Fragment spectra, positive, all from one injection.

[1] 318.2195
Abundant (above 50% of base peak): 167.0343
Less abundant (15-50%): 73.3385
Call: Composition C18H33KNO+; not identified further. This ion alone may not settle the call. Much of the strong signal is not assigned to this ion.

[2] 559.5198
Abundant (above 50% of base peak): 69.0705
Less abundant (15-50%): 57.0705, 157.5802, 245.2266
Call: Best ion formula, uncertain: C36H67N2O2+.
Annotated peaks: 57.0705 C4H9+ | 69.0705 C5H9+ | 245.2266 C18H29+

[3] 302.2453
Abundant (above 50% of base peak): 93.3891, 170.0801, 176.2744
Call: Composition C18H33NNaO+; not identified further. This ion alone may not settle the call. Much of the strong signal is not assigned to this ion.
